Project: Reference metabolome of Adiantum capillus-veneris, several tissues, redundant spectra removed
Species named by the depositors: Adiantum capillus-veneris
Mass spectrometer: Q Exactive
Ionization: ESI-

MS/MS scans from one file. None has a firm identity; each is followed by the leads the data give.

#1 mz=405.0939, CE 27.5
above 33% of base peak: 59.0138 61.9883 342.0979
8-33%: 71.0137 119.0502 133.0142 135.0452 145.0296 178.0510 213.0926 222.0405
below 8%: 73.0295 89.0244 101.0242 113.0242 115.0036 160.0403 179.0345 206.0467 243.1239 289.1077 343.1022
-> Small ions: 119.0502 C8H7O-, 115.0036 C4H3O4-, 101.0242 C4H5O3-, 89.0244 C3H5O3-, 71.0137 C3H3O2-, 59.0138 C2H3O2-. Formula: undetermined. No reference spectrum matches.

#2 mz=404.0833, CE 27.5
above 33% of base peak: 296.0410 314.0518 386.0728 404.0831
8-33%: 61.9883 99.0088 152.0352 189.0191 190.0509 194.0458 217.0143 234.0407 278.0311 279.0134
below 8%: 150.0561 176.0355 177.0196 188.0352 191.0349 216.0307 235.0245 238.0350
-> Mass differences fit H2O to 386.0728. Small ions: 152.0352 C7H6NO3-, 150.0561 C8H8NO2-, 99.0088 C4H3O3-. Formula: undetermined. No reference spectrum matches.

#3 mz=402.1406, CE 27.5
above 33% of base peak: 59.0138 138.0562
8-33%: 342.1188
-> Best ion formula, uncertain: C17H24NO10-. Estimated probability 0.78.
Fragment ions: 138.0562 C7H8NO2-; 59.0138 C2H3O2-

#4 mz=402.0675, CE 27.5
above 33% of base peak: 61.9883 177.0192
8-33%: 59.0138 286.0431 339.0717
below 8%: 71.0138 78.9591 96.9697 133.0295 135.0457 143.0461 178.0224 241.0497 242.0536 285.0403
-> Best ion formula, uncertain: C15H16NO12-. Estimated probability 0.57.
Fragment ions: 286.0431 C7H12NO11-; 177.0192 C9H5O4-; 135.0457 C8H7O2-; 133.0295 C8H5O2-; 71.0138 C3H3O2-; 59.0138 C2H3O2-

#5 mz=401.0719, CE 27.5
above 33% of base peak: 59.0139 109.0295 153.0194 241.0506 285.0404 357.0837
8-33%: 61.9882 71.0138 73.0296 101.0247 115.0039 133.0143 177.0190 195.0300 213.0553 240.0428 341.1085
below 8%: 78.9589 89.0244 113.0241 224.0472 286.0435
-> Mass differences fit CO2 to 357.0837. Small ions: 153.0194 C7H5O4-, 115.0039 C4H3O4-, 109.0295 C6H5O2-, 101.0247 C4H5O3-, 89.0244 C3H5O3-, 73.0296 C3H5O2-, 71.0138 C3H3O2-, 59.0139 C2H3O2-. Formula candidates: C10H18N4O11P-, score 0.25. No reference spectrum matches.

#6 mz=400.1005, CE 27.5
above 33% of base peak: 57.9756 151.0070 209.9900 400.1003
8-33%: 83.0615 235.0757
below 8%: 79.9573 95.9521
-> Likely formula C19H20ClN5OS ([M-H]-, ion C19H19ClN5OS-). Estimated probability 0.72.
Fragment ions: 400.1003 precursor; 235.0757 C11H12ClN4-; 209.9900 C8H5ClN3S-; 151.0070 C7H4ClN2-; 83.0615 C4H7N2-; 57.9756 CNS-
Ranked candidates for C19H20ClN5OS [M-H]-: CCN(CC)c1ccc(C=Nn2c(-c3ccccc3Cl)n[nH]c2=S)c(O)c1, p=0.16; CCN(CC)c1ccc(C=Nn2c(-c3cccc(Cl)c3)n[nH]c2=S)c(O)c1, p=0.10; CCN(CC)c1ccc(C=Nn2c(-c3ccc(Cl)cc3)n[nH]c2=S)c(O)c1, p=0.03; not listed, p=0.71

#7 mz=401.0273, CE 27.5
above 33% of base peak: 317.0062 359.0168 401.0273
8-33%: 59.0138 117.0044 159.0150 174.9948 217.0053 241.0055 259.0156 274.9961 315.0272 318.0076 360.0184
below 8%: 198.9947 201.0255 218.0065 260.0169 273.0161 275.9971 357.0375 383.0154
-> Mass differences fit C2H2O to 359.0168, CO2 to 357.0375, C3H2O3 to 315.0272. Small ions: 59.0138 C2H3O2-. Formula candidates: C18H13N2O5S2-, score 0.50; C10H15ClN4O9P-, score 0.12. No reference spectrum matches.

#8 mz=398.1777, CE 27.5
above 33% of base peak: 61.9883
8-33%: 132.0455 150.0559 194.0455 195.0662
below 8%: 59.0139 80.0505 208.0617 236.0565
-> Small ions: 150.0559 C8H8NO2-, 132.0455 C8H6NO-, 80.0505 C5H6N-, 59.0139 C2H3O2-. Formula candidates: C14H28N3O10-, score 0.50. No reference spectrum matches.

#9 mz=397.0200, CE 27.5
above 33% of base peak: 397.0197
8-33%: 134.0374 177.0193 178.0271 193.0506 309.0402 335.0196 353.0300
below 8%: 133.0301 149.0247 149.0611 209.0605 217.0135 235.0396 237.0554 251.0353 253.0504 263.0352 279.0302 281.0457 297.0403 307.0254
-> Likely formula C19H10O10 ([M-H]-, ion C19H9O10-).

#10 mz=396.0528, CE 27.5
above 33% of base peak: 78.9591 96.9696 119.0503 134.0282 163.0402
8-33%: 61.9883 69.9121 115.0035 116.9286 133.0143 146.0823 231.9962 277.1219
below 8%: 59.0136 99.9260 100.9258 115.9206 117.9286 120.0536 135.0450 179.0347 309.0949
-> Small ions: 146.0823 C6H12NO3-, 115.0035 C4H3O4-, 59.0136 C2H3O2-. Formula: undetermined. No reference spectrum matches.

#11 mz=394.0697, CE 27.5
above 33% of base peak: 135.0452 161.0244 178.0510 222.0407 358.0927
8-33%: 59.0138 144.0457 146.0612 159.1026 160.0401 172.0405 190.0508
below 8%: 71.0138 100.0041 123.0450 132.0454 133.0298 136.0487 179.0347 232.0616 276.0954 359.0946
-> [M+Cl]- of C18H17NO7, probably Clovamide, O=C(C=Cc1ccc(O)c(O)c1)NC(Cc1ccc(O)c(O)c1)C(=O)O. Estimated probability 0.79.
Fragment ions: 232.0616 C12H10NO4-; 222.0407 C10H8NO5- from *C(=O)NC(Cc1ccc(O)c(O)c1)C(=O)O; 190.0508 C10H8NO3-; 179.0347 C9H7O4- from *C(Cc1ccc(O)c(O)c1)C(=O)O; 178.0510 C9H8NO3- from *NC(=O)C=Cc1ccc(O)c(O)c1; 172.0405 C10H6NO2-; 161.0244 C9H5O3- from *C(=O)C=Cc1ccc(O)c(O)c1; 160.0401 C9H6NO2-; 146.0612 C9H8NO-; 144.0457 C9H6NO-; 135.0452 C8H7O2- from *C=Cc1ccc(O)c(O)c1; 133.0298 C8H5O2- from *C=Cc1ccc(O)c(O)c1; 132.0454 C8H6NO-; 123.0450 C7H7O2- from *Cc1ccc(O)c(O)c1; 100.0041 C3H2NO3-; 71.0138 C3H3O2-; 59.0138 C2H3O2- acetate or sugar cross-ring ion
Ranked candidates for C18H17NO7 [M+Cl]-: Clovamide, O=C(C=Cc1ccc(O)c(O)c1)NC(Cc1ccc(O)c(O)c1)C(=O)O, p=0.79; not listed, p=0.21

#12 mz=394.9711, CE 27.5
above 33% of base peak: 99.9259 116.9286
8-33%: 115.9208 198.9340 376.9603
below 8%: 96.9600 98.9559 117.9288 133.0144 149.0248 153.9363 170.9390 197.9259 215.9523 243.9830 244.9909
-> Reads as inorganic or metal-containing ion. Estimated probability 0.80.

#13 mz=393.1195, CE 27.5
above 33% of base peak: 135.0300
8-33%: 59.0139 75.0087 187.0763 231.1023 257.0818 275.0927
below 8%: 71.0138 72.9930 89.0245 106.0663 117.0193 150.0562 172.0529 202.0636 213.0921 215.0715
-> Likely formula C19H22O9 ([M-H]-, ion C19H21O9-). Estimated probability 0.80.
Fragment ions: 275.0927 C15H15O5-; 257.0818 C15H13O4-; 231.1023 C14H15O3-; 215.0715 C13H11O3-; 213.0921 C14H13O2-; 187.0763 C12H11O2-; 135.0300 C4H7O5-; 89.0245 C3H5O3-; 75.0087 C2H3O3-; 71.0138 C3H3O2-; 59.0139 C2H3O2-

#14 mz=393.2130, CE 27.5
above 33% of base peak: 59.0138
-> Likely formula C18H34O9 ([M-H]-, ion C18H33O9-). Estimated probability 0.72.
Fragment ions: 59.0138 C2H3O2-
Ranked candidates: CCC(C)COCC1OC(OCC(C)C)C(OC(C)=O)C(O)C1O as [M+HCOO]-, p=0.08; CC(C)(C)OC(=O)CCOCCOCCOCCOCCOCCC(=O)O as [M-H]-, p=0.04; not listed, p=0.88

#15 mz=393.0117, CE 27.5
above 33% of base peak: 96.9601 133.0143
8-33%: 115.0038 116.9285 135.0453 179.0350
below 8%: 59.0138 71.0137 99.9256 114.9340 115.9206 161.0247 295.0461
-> Small ions: 115.0038 C4H3O4-, 71.0137 C3H3O2-, 59.0138 C2H3O2-. Formula: undetermined. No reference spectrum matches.

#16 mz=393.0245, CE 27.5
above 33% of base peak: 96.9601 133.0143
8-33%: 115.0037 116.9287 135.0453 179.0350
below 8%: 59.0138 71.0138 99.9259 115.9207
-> Small ions: 115.0037 C4H3O4-, 71.0138 C3H3O2-. Formula candidates: C12H13N2O11S-, score 0.22. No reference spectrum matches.

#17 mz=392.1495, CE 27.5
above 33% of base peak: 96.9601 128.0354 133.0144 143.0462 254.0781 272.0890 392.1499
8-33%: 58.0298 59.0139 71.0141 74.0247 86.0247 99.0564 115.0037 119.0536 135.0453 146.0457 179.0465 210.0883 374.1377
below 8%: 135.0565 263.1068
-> [M-H]- of C15H27N3O7S; a weak lead is NC(CCC(=O)NC(CSCCCCCO)C(=O)NCC(=O)O)C(=O)O or something close to it. Estimated probability 0.52.
Fragment ions: 392.1499 precursor; 272.0890 C10H14N3O6-; 263.1068 C10H19N2O4S-; 254.0781 C10H12N3O5-; 210.0883 C9H12N3O3-; 179.0465 C8H7N2O3-; 146.0457 C5H8NO4-; 143.0462 C5H7N2O3-; 135.0565 C7H7N2O-; 135.0453 C8H7O2-; 133.0144 C4H5O5-; 128.0354 C5H6NO3-; 119.0536 C5H11OS-; 115.0037 C4H3O4-; 99.0564 C4H7N2O-; 96.9601 HO4S-; 86.0247 C3H4NO2-; 74.0247 C2H4NO2-; 71.0141 C3H3O2-; 59.0139 C2H3O2-; 58.0298 C2H4NO-

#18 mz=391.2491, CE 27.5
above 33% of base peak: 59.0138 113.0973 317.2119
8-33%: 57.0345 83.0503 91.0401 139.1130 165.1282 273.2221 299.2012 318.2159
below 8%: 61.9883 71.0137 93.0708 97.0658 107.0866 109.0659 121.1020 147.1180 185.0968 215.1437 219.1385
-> Ion formula C23H35O5-; adduct and structure open. Estimated probability 1.00.
Fragment ions: 273.2221 C19H29O-; 215.1437 C15H19O-; 185.0968 C13H13O-; 165.1282 C11H17O-; 147.1180 C11H15-; 139.1130 C9H15O-; 121.1020 C9H13-; 113.0973 C7H13O-; 109.0659 C7H9O-; 97.0658 C6H9O-; 91.0401 C3H7O3-; 83.0503 C5H7O-; 71.0137 C3H3O2-; 59.0138 C2H3O2-; 57.0345 C3H5O-

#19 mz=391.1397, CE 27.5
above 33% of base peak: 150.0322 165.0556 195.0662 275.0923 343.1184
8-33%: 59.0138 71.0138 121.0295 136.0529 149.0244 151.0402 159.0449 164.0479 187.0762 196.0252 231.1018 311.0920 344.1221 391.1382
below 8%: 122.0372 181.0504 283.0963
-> Ion formula C20H23O8-; adduct and structure open. Estimated probability 0.94.
Fragment ions: 391.1382 precursor; 275.0923 C15H15O5-; 195.0662 C10H11O4-; 187.0762 C12H11O2-; 181.0504 C9H9O4-; 165.0556 C9H9O3-; 159.0449 C10H7O2-; 151.0402 C8H7O3-; 150.0322 C8H6O3-•; 149.0244 C8H5O3-; 136.0529 C8H8O2-•; 121.0295 C7H5O2-; 71.0138 C3H3O2-; 59.0138 C2H3O2-

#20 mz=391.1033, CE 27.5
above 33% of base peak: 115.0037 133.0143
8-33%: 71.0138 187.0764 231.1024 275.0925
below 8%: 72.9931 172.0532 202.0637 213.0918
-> Likely formula C19H20O9 ([M-H]-, ion C19H19O9-). Estimated probability 0.80.
Fragment ions: 275.0925 C15H15O5-; 231.1024 C14H15O3-; 213.0918 C14H13O2-; 187.0764 C12H11O2-; 133.0143 C4H5O5-; 115.0037 C4H3O4-; 71.0138 C3H3O2-

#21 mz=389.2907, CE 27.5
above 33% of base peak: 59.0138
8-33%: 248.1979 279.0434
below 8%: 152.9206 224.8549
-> Likely formula C21H42O6 ([M-H]-, ion C21H41O6-). Estimated probability 0.72.
Fragment ions: 59.0138 C2H3O2-

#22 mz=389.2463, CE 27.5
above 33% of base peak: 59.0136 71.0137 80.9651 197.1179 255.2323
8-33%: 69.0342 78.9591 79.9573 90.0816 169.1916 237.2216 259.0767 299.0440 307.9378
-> Small ions: 71.0137 C3H3O2-, 59.0136 C2H3O2-. Formula: undetermined. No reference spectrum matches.
